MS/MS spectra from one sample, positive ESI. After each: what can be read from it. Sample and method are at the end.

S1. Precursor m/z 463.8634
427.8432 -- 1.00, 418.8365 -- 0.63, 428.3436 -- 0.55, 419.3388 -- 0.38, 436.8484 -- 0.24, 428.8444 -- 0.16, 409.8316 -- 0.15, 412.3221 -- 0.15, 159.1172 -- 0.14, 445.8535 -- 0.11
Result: Precursor loses H2O to 445.8535, 2 H2O to 427.8432, 3 H2O to 409.8316. Formula: undetermined. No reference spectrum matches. It comes off at 300 s.

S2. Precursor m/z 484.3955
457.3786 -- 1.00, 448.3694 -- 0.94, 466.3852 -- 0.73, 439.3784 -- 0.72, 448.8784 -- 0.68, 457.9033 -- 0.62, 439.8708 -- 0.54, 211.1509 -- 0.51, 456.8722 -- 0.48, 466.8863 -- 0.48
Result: Precursor loses H2O to 466.3852. Formula: undetermined. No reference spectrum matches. It comes off at 300 s.

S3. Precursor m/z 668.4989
668.4968 -- 1.00 [precursor], 206.1168 -- 0.36 [C12H16NO2+], 650.4885 -- 0.11 [C40H64N3O4+ (H2O lost)], 666.4799 -- 0.07, 651.4814 -- 0.06, 277.1894 -- 0.04 [C16H25N2O2+], 149.0618 -- 0.03, 432.3464 -- 0.02 [C27H46NO3+], 414.3317 -- 0.02 [C22H44N3O4+], 207.1181 -- 0.02
Result: Tentative composition C40H66N3O5+. It comes off at 306 s.

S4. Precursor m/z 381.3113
381.3102 -- 1.00 [precursor], 346.2727 -- 0.33 [C22H36NO2+ (H2O + NH3 lost)], 363.2969 -- 0.30 [C22H39N2O2+ (H2O lost)], 292.2288 -- 0.12, 275.2054 -- 0.07, 379.2990 -- 0.07, 165.0913 -- 0.06, 151.0764 -- 0.06, 247.2050 -- 0.05 [C17H27O+], 101.0948 -- 0.04 [C6H13O+]
Result: Tentative composition C22H41N2O3+. This scan alone may not settle the call. It comes off at 308 s.

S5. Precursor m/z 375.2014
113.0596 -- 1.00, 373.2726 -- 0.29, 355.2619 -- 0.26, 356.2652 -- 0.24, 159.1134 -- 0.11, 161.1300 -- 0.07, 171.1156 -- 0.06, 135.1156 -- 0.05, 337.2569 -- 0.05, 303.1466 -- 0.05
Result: Low-mass fragments fit 171.1156 C13H15+, 135.1156 C10H15+, 113.0596 C6H9O2+. Formula: undetermined. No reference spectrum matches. It comes off at 308 s.

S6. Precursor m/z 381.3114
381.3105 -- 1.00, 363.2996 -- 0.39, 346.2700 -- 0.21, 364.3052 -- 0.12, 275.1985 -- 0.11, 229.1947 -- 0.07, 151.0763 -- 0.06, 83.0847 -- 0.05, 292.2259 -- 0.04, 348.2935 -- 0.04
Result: Tentative composition C22H41N2O3+. This scan alone may not settle the call. It comes off at 308 s.

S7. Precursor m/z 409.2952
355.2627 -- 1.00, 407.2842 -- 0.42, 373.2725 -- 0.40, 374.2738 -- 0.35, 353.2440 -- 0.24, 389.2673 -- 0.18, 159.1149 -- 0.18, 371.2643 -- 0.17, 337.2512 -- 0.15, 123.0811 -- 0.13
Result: Ion formula C24H41O5+; adduct and structure open. It comes off at 309 s.

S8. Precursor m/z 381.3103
381.3103 -- 1.00 [precursor], 363.3005 -- 0.74 [C22H39N2O2+ (H2O lost)], 364.3035 -- 0.19, 346.2745 -- 0.17, 163.0734 -- 0.07, 365.3140 -- 0.07, 292.2306 -- 0.06, 161.1287 -- 0.06, 151.0739 -- 0.05 [C9H11O2+], 275.2021 -- 0.04
Result: Tentative composition C22H41N2O3+. It comes off at 309 s.

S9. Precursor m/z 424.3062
371.2549 -- 1.00 [C24H35O3+ (2 H2O + NH3 lost)], 424.3091 -- 0.34, 353.2451 -- 0.20 [C24H33O2+ (H9NO3 lost)], 389.2659 -- 0.19 [C24H37O4+ (H2O + NH3 lost)], 372.2632 -- 0.18 [C24H36O3+•], 335.2348 -- 0.16 [C24H31O+ (H11NO4 lost)], 354.2458 -- 0.07, 159.1141 -- 0.07, 422.2679 -- 0.07, 169.0981 -- 0.07
Result: Ion C24H42NO5+, likely [M+NH4]+ of C24H38O5; structure open. Likely class: Steroids and steroid derivatives. It comes off at 312 s.
Ranked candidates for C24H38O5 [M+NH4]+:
3-alpha-7-beta-12-keto, CC(CCC(=O)O)C1CCC2C3C(O)CC4CC(O)CCC4(C)C3CC(=O)C12C: 25%
7-Ketodeoxycholic acid, CC(CCC(=O)O)C1CCC2C3C(=O)CC4CC(O)CCC4(C)C3CC(O)C12C: 15%
3-Dehydrocholic acid, CC(CCC(=O)O)C1CCC2C3C(O)CC4CC(=O)CCC4(C)C3CC(O)C12C: 4%
not listed: 56%

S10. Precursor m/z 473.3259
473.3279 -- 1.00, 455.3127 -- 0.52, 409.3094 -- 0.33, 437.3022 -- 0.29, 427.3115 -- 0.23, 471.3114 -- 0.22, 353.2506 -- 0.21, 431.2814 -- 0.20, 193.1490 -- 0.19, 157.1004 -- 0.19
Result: Precursor loses H2O to 455.3127, 2 H2O to 437.3022, CH2O2 + H2O to 409.3094. Low-mass fragments fit 157.1004 C12H13+. Formula: undetermined. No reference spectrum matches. It comes off at 314 s.

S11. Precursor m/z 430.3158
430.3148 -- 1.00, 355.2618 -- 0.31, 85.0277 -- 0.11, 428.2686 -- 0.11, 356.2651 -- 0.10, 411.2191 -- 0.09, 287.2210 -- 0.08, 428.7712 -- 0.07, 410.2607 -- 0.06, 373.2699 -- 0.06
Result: Low-mass fragments fit 85.0277 C4H5O2+. Formula: undetermined. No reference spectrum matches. It comes off at 316 s.

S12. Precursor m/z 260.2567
242.2461 -- 1.00 [C15H32NO+ (H2O lost)], 260.2573 -- 0.99 [precursor], 243.2516 -- 0.18, 226.2176 -- 0.09, 228.0958 -- 0.09, 172.1880 -- 0.09, 83.0844 -- 0.07 [C6H11+], 147.0806 -- 0.07, 205.0655 -- 0.06, 225.2450 -- 0.06
Result: Ion C15H34NO2+, likely [M+H]+ of C15H33NO2; structure open. It comes off at 322 s.

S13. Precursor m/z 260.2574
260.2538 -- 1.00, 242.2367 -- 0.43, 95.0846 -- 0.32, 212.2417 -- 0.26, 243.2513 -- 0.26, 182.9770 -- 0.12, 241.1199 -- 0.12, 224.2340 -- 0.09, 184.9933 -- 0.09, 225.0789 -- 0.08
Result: Formula: undetermined. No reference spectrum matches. It comes off at 324 s.

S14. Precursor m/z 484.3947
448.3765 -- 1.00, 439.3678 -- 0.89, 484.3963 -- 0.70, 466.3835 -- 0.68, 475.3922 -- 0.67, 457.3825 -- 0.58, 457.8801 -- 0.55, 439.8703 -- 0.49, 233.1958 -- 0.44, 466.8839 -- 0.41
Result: Precursor loses H2O to 466.3835, HCN to 457.3825. Formula: undetermined. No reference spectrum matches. It comes off at 324 s.

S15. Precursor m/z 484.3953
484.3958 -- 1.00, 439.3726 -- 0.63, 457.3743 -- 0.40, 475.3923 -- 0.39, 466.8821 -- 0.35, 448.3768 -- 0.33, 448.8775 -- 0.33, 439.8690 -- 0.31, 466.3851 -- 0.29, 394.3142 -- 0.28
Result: Precursor loses H2O to 466.3851, CH3NO to 439.3726. Formula: undetermined. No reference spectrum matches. It comes off at 326 s.

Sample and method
Species: Mus musculus
Mass spectrometer: maXis
Run details: treatment: Streptococcus with saline; material: feces
Dataset: CalTech murine model autism study
